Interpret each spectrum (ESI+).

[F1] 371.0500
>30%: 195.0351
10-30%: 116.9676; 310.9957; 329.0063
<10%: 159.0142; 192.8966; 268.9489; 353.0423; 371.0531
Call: Formula candidates: C15H16FN2O4S2+ (93% of fragment height). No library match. RT 74.0 min.

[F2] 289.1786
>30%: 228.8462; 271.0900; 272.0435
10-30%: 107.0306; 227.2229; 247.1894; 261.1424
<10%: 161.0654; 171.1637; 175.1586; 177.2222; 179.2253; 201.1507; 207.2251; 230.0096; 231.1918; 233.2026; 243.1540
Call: Best ion formula, uncertain: C18H25O3+. A better scan would help confirm this. Much of the strong signal is not assigned to this ion. RT 74.1 min.

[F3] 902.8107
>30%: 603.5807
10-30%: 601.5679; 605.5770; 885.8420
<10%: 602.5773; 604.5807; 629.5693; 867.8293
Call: The ion is C57H108NO6+. A better scan would help confirm this. RT 74.9 min.

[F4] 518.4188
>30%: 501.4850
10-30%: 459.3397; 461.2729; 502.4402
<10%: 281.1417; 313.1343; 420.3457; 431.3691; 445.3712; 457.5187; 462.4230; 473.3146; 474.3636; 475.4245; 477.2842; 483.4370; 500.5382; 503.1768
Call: Best ion formula, uncertain: C32H56NO4+. Much of the strong signal is not assigned to this ion. RT 75.0 min.

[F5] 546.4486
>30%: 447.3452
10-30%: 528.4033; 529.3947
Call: Formula candidates: C34H60NO4+ (33% of fragment height). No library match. RT 75.0 min.

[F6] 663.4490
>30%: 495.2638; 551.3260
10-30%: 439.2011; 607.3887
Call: Likely Tris(2,4-di-tert-butylphenyl)phosphate, CC(C)(C)c1ccc(OP(=O)(Oc2ccc(C(C)(C)C)cc2C(C)(C)C)Oc2ccc(C(C)(C)C)cc2C(C)(C)C)c(C(C)(C)C)c1 (C42H63O4P, [M+H]+). Class: Organic phosphoric acids and derivatives. RT 75.4 min.
Peak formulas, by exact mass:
439.2011 C26H32O4P+
495.2638 C30H40O4P+
551.3260 C34H48O4P+
607.3887 C38H56O4P+
Candidates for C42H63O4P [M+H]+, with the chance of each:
Tris(2,4-di-tert-butylphenyl)phosphate, CC(C)(C)c1ccc(OP(=O)(Oc2ccc(C(C)(C)C)cc2C(C)(C)C)Oc2ccc(C(C)(C)C)cc2C(C)(C)C)c(C(C)(C)C)c1, p=80%
tris(3,5-ditert-butylphenyl) phosphate, CC(C)(C)c1cc(OP(=O)(Oc2cc(C(C)(C)C)cc(C(C)(C)C)c2)Oc2cc(C(C)(C)C)cc(C(C)(C)C)c2)cc(C(C)(C)C)c1, p=4%
other, p=16%

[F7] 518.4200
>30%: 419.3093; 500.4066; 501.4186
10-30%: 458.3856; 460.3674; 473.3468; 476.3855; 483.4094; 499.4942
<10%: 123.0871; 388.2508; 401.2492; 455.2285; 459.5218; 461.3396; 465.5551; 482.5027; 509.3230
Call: Best ion formula, uncertain: C32H56NO4+. A better scan would help confirm this. RT 75.6 min.

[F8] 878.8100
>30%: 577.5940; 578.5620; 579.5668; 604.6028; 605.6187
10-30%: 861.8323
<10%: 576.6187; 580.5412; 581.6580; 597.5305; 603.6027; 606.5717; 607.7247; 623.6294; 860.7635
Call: The ion is C55H108NO6+. Class: Glycerolipids. A better scan would help confirm this. RT 75.7 min.
Peak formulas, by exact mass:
579.5668 C38H75O3+
603.6027 C41H79O2+
604.6028 C40H78NO2+
605.6187 C41H81O2+
623.6294 C41H83O3+

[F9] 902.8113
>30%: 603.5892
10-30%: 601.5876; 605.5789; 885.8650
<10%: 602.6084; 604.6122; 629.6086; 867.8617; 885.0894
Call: Best ion formula, uncertain: C57H108NO6+. RT 76.1 min.

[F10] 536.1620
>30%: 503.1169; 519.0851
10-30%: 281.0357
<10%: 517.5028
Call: Reads as siloxane background ion. A better scan would help confirm this. RT 76.2 min.

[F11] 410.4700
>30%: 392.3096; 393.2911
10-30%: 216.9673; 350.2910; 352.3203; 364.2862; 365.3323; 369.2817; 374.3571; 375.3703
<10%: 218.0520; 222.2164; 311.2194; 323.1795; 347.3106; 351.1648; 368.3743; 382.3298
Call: Best ion formula, uncertain: C28H60N+. Much of the strong signal is not assigned to this ion. RT 76.2 min.

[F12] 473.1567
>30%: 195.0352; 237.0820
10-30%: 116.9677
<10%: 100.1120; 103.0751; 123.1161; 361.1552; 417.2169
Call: Small ions: 103.0751 C5H11O2+, 100.1120 C6H14N+. No formula scored well. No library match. RT 76.3 min.

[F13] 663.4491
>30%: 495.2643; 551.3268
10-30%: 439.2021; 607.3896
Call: Likely Tris(2,4-di-tert-butylphenyl)phosphate, CC(C)(C)c1ccc(OP(=O)(Oc2ccc(C(C)(C)C)cc2C(C)(C)C)Oc2ccc(C(C)(C)C)cc2C(C)(C)C)c(C(C)(C)C)c1 (C42H63O4P, [M+H]+). Class: Organic phosphoric acids and derivatives. RT 76.4 min.
Peak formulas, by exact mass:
439.2021 C26H32O4P+
495.2643 C30H40O4P+
551.3268 C34H48O4P+
607.3896 C38H56O4P+
Candidates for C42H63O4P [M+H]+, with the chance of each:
Tris(2,4-di-tert-butylphenyl)phosphate, CC(C)(C)c1ccc(OP(=O)(Oc2ccc(C(C)(C)C)cc2C(C)(C)C)Oc2ccc(C(C)(C)C)cc2C(C)(C)C)c(C(C)(C)C)c1, p=80%
tris(3,5-ditert-butylphenyl) phosphate, CC(C)(C)c1cc(OP(=O)(Oc2cc(C(C)(C)C)cc(C(C)(C)C)c2)Oc2cc(C(C)(C)C)cc(C(C)(C)C)c2)cc(C(C)(C)C)c1, p=4%
other, p=16%

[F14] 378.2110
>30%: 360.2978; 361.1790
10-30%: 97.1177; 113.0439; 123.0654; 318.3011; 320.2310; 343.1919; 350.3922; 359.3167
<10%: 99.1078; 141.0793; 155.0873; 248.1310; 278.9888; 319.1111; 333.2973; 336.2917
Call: No formula scored well. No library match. RT 76.7 min.

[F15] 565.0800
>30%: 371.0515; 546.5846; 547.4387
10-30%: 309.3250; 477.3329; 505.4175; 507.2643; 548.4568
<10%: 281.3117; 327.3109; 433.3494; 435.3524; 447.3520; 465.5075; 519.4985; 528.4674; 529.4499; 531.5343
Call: [M+H]+ of C16H26N2O16P2; a weak lead is dTDP-D-glucose, Cc1cn(C2CC(O)C(COP(=O)(O)OP(=O)(O)OC3OC(CO)C(O)C(O)C3O)O2)c(=O)[nH]c1=O or something close to it. RT 77.1 min.

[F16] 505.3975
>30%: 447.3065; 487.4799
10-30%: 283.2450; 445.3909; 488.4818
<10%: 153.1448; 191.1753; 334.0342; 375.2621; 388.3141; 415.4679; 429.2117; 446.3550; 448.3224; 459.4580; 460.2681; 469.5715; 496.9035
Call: Best ion formula, uncertain: C30H53N2O4+. A better scan would help confirm this. Much of the strong signal is not assigned to this ion. RT 77.2 min.

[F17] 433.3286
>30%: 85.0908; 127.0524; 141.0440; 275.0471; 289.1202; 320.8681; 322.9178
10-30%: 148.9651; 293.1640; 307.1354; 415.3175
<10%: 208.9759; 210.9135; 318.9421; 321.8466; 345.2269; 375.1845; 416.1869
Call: Losses from the precursor: H2O to 415.3175. Small ions: 141.0440 C9H5N2+. No formula scored well. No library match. RT 77.4 min.

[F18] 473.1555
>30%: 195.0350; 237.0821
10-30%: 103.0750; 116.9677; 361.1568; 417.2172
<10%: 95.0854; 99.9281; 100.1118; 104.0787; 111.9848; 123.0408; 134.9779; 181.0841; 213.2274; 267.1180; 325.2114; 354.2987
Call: Small ions: 103.0750 C5H11O2+, 100.1118 C6H14N+. No formula scored well. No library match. RT 77.5 min.

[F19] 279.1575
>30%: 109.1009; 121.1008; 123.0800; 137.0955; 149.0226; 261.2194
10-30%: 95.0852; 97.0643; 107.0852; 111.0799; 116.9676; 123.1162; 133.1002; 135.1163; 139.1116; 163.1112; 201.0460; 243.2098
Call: Likely formula C16H22O4 ([M+H]+, ion C16H23O4+). Class: Benzene and substituted derivatives. RT 77.9 min.
Peak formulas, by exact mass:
95.0852 C7H11+
97.0643 C6H9O+
107.0852 C8H11+
109.1009 C8H13+
111.0799 C7H11O+
121.1008 C9H13+
123.0800 C8H11O+
123.1162 C9H15+
133.1002 C10H13+
135.1163 C10H15+
137.0955 C9H13O+
139.1116 C9H15O+
149.0226 C8H5O3+
163.1112 C11H15O+
Candidates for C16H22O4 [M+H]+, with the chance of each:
Dibutyl phthalate, CCCCOC(=O)c1ccccc1C(=O)OCCCC, p=26%
MEHP, CCCCC(CC)COC(=O)c1ccccc1C(=O)O, p=9%
Diisobutyl phthalate, CC(C)COC(=O)c1ccccc1C(=O)OCC(C)C, p=8%
Octyl hydrogen phthalate, CCCCCCCCOC(=O)c1ccccc1C(=O)O, p=4%
other, p=53%

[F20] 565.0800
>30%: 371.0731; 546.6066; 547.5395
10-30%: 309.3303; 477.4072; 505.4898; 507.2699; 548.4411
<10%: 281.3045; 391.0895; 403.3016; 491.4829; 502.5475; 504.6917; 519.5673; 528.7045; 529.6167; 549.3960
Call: Best ion formula, uncertain: C16H27N2O16P2+. RT 78.3 min.

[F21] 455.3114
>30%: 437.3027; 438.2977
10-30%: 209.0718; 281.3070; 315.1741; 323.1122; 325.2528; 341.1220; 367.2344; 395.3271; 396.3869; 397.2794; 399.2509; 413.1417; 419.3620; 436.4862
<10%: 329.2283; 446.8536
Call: Losses from the precursor: H2O to 437.3027, C4H8 to 399.2509. No formula scored well. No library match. RT 78.4 min.

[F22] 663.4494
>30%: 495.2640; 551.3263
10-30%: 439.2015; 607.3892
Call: Likely Tris(2,4-di-tert-butylphenyl)phosphate, CC(C)(C)c1ccc(OP(=O)(Oc2ccc(C(C)(C)C)cc2C(C)(C)C)Oc2ccc(C(C)(C)C)cc2C(C)(C)C)c(C(C)(C)C)c1 (C42H63O4P, [M+H]+). Class: Organic phosphoric acids and derivatives. RT 78.6 min.
Peak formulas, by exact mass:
439.2015 C26H32O4P+
495.2640 C30H40O4P+
551.3263 C34H48O4P+
607.3892 C38H56O4P+
Candidates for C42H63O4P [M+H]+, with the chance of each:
Tris(2,4-di-tert-butylphenyl)phosphate, CC(C)(C)c1ccc(OP(=O)(Oc2ccc(C(C)(C)C)cc2C(C)(C)C)Oc2ccc(C(C)(C)C)cc2C(C)(C)C)c(C(C)(C)C)c1, p=80%
tris(3,5-ditert-butylphenyl) phosphate, CC(C)(C)c1cc(OP(=O)(Oc2cc(C(C)(C)C)cc(C(C)(C)C)c2)Oc2cc(C(C)(C)C)cc(C(C)(C)C)c2)cc(C(C)(C)C)c1, p=4%
other, p=16%

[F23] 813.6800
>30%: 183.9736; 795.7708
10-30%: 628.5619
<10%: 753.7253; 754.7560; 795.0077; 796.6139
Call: Best ion formula, uncertain: C47H94N2O6P+. A better scan would help confirm this. RT 78.8 min.

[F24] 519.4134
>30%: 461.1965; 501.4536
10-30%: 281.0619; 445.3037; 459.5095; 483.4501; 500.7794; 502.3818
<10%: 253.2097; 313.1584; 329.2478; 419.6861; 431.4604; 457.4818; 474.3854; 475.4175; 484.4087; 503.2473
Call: Best ion formula, uncertain: C31H55N2O4+. A better scan would help confirm this. Much of the strong signal is not assigned to this ion. RT 78.9 min.

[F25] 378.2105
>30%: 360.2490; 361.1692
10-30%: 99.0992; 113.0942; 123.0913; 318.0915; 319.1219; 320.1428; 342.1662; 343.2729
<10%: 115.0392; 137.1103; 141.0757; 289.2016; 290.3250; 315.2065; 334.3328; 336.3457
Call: Small ions: 123.0913 C7H11N2+, 115.0392 C5H7O3+. No formula scored well. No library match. RT 79.0 min.

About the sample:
Organism: Mus musculus
Mass spectrometer: LTQ Orbitrap Velos
Study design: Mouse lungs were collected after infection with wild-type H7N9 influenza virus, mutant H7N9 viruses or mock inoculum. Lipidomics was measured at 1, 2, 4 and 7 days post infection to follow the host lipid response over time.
This injection: material: lung; time: 2 days; method: lipidomics LC-MS/MS positive mode, LTQ Orbitrap Velos
Project: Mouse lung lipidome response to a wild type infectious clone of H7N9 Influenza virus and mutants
